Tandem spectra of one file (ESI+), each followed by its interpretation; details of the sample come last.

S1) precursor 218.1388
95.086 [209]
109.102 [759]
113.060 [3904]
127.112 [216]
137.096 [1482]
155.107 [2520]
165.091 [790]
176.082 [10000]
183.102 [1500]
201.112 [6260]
C10H20NO4+; most likely C10H16O4 as [M+NH4]+. No structure assigned. tR 4.8 min.
Fragment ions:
109.102: C8H13+
113.060: C6H9O2+
137.096: C9H13O+ (loss of CH7NO3)
155.107: C9H15O2+ (loss of CH5NO2)
165.091: C10H13O2+ (loss of 2 H2O + NH3)
183.102: C10H15O3+ (loss of H2O + NH3)
201.112: C10H17O4+ (loss of NH3)

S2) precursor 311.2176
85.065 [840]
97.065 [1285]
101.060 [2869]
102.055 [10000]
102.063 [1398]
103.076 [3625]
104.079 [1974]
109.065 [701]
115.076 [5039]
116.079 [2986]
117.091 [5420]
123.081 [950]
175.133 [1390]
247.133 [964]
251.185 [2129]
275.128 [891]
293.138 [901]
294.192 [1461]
Precursor loses NH3 to 294.192. By mass alone: 117.091 C6H13O2+, 115.076 C6H11O2+, 109.065 C7H9O+, 103.076 C5H11O2+, 102.055 C4H8NO2+, 101.060 C5H9O2+, 97.065 C6H9O+, 85.065 C5H9O+. Formula candidates: C13H31N2O6+ (71% of fragment height). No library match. tR 4.9 min.

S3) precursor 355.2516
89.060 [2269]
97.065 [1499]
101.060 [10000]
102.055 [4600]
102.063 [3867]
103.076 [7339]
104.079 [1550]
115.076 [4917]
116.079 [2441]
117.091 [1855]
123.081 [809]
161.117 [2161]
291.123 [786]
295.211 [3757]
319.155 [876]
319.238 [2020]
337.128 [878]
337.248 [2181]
Tentative composition C16H36NO7+. The selected precursor is its M+1 isotope peak. tR 5.1 min.

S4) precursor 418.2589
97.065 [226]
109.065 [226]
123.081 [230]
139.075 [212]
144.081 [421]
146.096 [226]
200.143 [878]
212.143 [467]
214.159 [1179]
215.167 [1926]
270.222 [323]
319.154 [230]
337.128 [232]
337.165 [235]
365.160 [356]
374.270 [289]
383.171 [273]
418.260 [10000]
C24H36NO5+; most likely C24H35NO5 as [M+H]+. No structure assigned. tR 5.2 min.
Fragment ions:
97.065: C6H9O+
109.065: C7H9O+
139.075: C8H11O2+
144.081: C10H10N+
146.096: C10H12N+
200.143: C14H18N+
212.143: C15H18N+
214.159: C15H20N+
215.167: C15H21N+•
270.222: C19H28N+
319.154: C18H23O5+ (loss of C6H13N)
374.270: C23H36NO3+ (loss of CO2)
418.260: C24H36NO5+ precursor

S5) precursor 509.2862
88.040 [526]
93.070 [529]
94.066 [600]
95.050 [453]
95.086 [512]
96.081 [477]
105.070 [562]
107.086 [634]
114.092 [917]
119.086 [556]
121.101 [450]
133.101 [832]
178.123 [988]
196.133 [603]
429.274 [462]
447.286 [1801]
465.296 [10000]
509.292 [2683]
Tentative composition C26H41N2O8+. tR 5.3 min.
Fragment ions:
88.040: C3H6NO2+
93.070: C7H9+
94.066: C6H8N+
95.050: C6H7O+
95.086: C7H11+
96.081: C6H10N+
105.070: C8H9+
107.086: C8H11+
114.092: C6H12NO+
119.086: C9H11+
133.101: C10H13+
178.123: C11H16NO+
196.133: C11H18NO2+
447.286: C25H39N2O5+ (loss of CH2O3)
465.296: C25H41N2O6+ (loss of CO2)
509.292: C26H41N2O8+ precursor

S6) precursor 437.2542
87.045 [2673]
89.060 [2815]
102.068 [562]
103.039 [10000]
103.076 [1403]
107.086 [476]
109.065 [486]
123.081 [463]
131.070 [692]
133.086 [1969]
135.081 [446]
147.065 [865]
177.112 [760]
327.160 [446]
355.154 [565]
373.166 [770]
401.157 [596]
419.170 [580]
By mass alone: 147.065 C6H11O4+, 133.086 C6H13O3+, 131.070 C6H11O3+, 103.076 C5H11O2+, 103.039 C4H7O3+, 89.060 C4H9O2+, 87.045 C4H7O2+. Possible markers: 133.086 (polyethylene glycol unit), 89.060 (polyethylene glycol unit). Formula candidates: C24H37O7+ (78% of fragment height). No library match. tR 5.4 min.

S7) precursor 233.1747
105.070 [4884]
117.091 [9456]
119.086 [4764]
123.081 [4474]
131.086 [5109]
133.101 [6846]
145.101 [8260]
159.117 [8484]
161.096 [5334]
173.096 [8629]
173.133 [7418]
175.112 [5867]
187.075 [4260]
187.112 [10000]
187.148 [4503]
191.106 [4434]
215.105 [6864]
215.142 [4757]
Ion formula C12H25O4+; adduct and structure open. This ion alone may not settle the call. tR 5.5 min.

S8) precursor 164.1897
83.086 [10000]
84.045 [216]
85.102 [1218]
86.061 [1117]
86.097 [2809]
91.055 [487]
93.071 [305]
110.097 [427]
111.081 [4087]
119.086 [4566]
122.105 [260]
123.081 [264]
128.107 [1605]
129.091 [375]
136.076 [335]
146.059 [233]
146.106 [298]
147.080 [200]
Formula: undetermined. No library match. tR 5.5 min.

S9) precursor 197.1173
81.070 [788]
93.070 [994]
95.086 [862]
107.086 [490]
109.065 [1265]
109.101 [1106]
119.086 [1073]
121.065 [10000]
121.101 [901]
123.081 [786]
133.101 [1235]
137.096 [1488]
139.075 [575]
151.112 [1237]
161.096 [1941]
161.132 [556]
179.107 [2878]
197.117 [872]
Ion formula C11H17O3+; adduct and structure open. This scan alone may not settle the call. tR 5.5 min.
Fragment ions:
81.070: C6H9+
93.070: C7H9+
95.086: C7H11+
107.086: C8H11+ (loss of C3H6O3)
109.065: C7H9O+ (loss of C4H8O2)
109.101: C8H13+ (loss of C3H4O3)
119.086: C9H11+ (loss of C2H6O3)
121.065: C8H9O+ (loss of C3H8O2)
133.101: C10H13+ (loss of CH2O2 + H2O)
137.096: C9H13O+ (loss of C2H4O2)
139.075: C8H11O2+ (loss of C3H6O)
151.112: C10H15O+ (loss of CH2O2)
161.096: C11H13O+ (loss of 2 H2O)
179.107: C11H15O2+ (loss of H2O)
197.117: C11H17O3+ precursor

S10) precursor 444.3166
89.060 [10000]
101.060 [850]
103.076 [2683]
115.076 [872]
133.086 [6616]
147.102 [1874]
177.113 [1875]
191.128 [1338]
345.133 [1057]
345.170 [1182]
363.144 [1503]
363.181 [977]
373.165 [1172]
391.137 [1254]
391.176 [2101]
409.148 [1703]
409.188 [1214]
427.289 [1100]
Tentative composition C20H46NO9+. Class: Organooxygen compounds. tR 5.6 min.
Fragment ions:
89.060: C4H9O2+
101.060: C5H9O2+
103.076: C5H11O2+
115.076: C6H11O2+
133.086: C6H13O3+
147.102: C7H15O3+
177.113: C8H17O4+
191.128: C9H19O4+

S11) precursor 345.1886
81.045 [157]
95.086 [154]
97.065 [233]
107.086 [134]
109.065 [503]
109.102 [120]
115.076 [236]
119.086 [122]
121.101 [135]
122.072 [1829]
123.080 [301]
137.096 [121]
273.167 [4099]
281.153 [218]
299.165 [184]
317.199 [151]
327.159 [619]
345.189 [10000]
C15H30NaO7+; most likely C15H30O7 as [M+Na]+. No structure assigned. This ion alone may not settle the call. tR 5.6 min.
Fragment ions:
97.065: C6H9O+
109.065: C7H9O+
115.076: C6H11O2+
273.167: C12H26NaO5+ (loss of C3H4O2)
345.189: C15H30NaO7+ precursor

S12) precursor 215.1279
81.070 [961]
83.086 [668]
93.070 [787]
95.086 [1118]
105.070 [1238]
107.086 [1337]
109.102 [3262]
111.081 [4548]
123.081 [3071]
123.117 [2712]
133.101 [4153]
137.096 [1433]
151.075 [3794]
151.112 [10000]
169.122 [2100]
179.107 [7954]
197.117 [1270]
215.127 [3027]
Tentatively the lipid FA 11:2;O2 (C11H18O4, [M+H]+). tR 5.7 min.
Fragment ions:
81.070: C6H9+
83.086: C6H11+
93.070: C7H9+
95.086: C7H11+
105.070: C8H9+
107.086: C8H11+
109.102: C8H13+
111.081: C7H11O+
123.117: C9H15+ (loss of C2H4O4)
133.101: C10H13+ (loss of CH6O4)
137.096: C9H13O+ (loss of C2H6O3)
151.075: C9H11O2+ (loss of C2H8O2)
151.112: C10H15O+ (loss of CH2O2 + H2O)
169.122: C10H17O2+ (loss of CH2O2)
179.107: C11H15O2+ (loss of 2 H2O)
197.117: C11H17O3+ (loss of H2O)
215.127: C11H19O4+ precursor

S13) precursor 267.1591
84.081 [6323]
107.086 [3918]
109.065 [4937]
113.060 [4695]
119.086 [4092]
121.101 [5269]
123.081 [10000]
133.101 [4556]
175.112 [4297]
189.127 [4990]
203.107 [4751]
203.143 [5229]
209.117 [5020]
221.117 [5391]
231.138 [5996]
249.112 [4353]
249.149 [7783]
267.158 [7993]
Precursor loses H2O to 249.149, 2 H2O to 231.138, C2H6O to 221.117, CH2O2 + H2O to 203.143. By mass alone: 133.101 C10H13+, 119.086 C9H11+, 113.060 C6H9O2+, 109.065 C7H9O+, 107.086 C8H11+, 84.081 C5H10N+. Possible markers: 84.081 (lysine or pipecolate immonium). Formula: undetermined. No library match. tR 5.7 min.

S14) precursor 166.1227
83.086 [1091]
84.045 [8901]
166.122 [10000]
Ion formula C10H16NO+; adduct and structure open. tR 5.8 min.
Fragment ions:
83.086: C6H11+ (loss of C4H5NO)
84.045: C4H6NO+ (loss of C6H10)
166.122: C10H16NO+ precursor

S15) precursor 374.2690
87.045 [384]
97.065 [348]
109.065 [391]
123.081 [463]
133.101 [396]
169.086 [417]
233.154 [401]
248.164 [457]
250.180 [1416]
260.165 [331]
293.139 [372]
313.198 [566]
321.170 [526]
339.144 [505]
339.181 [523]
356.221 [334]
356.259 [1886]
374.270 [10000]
C23H36NO3+; most likely C23H35NO3 as [M+H]+. No structure assigned. tR 5.8 min.
Fragment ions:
87.045: C4H7O2+
97.065: C6H9O+
109.065: C7H9O+
133.101: C10H13+
169.086: C9H13O3+
233.154: C15H21O2+
248.164: C15H22NO2+
250.180: C15H24NO2+
260.165: C16H22NO2+
356.259: C23H34NO2+ (loss of H2O)
374.270: C23H36NO3+ precursor

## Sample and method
Study organism: Bacillariophyta
Acquired on: Q Exactive
Preparation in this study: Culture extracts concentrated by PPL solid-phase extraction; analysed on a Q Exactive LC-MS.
Sample metadata: extract: PPL solid-phase extraction
Data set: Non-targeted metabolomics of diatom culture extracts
Keywords: Diatom, Exometabolome, Environmental Metabolomics
Accession: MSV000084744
